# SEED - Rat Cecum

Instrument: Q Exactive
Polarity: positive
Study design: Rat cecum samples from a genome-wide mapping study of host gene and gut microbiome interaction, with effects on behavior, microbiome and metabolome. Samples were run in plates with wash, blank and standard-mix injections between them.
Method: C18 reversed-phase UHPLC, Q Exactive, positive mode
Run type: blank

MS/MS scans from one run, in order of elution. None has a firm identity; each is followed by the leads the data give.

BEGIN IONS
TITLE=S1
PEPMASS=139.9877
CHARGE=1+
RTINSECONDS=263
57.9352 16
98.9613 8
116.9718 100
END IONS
Reads as inorganic or metal-containing ion. Confidence 0.80.

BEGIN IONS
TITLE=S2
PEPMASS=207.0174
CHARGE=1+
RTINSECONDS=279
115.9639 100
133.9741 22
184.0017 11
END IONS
Reads as inorganic or metal-containing ion. Confidence 0.80.

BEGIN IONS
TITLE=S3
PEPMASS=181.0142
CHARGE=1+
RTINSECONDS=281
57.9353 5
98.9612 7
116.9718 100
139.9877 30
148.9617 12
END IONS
Reads as inorganic or metal-containing ion. Confidence 0.80.

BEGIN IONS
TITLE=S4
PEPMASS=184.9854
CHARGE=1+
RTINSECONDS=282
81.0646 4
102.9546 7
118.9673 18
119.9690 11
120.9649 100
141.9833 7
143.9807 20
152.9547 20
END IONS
Reads as inorganic or metal-containing ion. Confidence 0.80.

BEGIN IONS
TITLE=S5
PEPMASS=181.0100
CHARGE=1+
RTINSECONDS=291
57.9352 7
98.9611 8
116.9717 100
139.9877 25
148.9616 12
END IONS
Reads as inorganic or metal-containing ion. Confidence 0.80.

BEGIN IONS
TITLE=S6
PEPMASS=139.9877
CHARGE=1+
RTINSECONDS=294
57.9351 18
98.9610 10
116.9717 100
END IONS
Reads as inorganic or metal-containing ion. Confidence 0.80.

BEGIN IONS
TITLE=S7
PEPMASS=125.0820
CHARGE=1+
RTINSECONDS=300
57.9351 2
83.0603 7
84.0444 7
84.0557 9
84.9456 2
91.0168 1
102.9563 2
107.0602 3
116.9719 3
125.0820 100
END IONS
Best ion formula, uncertain: C5H9N4+.

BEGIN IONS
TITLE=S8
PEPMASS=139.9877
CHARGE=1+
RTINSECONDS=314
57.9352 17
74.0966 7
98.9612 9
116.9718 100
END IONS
Reads as inorganic or metal-containing ion. This scan alone may not settle the call. Confidence 0.78.

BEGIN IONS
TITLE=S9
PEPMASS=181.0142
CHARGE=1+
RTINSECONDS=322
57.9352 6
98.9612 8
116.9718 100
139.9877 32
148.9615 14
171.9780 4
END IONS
Reads as inorganic or metal-containing ion. Confidence 0.80.

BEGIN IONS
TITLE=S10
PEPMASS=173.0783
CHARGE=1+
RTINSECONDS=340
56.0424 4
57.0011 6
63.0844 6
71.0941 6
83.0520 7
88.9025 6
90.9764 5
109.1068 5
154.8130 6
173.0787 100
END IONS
Reads as inorganic or metal-containing ion. This scan alone may not settle the call. Confidence 0.78.

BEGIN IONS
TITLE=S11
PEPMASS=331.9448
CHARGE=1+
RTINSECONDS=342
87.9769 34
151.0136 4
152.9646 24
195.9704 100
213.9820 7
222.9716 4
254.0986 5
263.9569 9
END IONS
Reads as inorganic or metal-containing ion. Confidence 0.80.

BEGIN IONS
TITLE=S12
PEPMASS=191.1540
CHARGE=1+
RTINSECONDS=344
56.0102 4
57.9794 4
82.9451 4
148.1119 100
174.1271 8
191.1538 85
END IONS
Likely formula C12H18N2 ([M+H]+, ion C12H19N2+). Confidence 0.87.
Assigned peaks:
148.1119 C10H14N+ (loss of C2H5N)
174.1271 C12H16N+ (loss of NH3)
191.1538 precursor

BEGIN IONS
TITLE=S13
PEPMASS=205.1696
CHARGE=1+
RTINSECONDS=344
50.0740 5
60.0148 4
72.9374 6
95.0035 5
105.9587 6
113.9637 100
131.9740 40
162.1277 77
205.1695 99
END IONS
Ion formula C13H21N2+; adduct and structure open. This scan alone may not settle the call.

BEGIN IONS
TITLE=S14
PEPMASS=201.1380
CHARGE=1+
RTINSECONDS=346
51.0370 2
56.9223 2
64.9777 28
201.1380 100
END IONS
Best ion formula, uncertain: C13H17N2+. This scan alone may not settle the call.

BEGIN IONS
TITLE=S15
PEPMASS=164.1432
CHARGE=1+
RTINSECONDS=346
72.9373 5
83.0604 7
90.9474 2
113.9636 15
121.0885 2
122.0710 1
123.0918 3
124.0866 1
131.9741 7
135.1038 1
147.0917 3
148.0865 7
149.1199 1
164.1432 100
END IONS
Best ion formula, uncertain: C11H18N+. This scan alone may not settle the call.
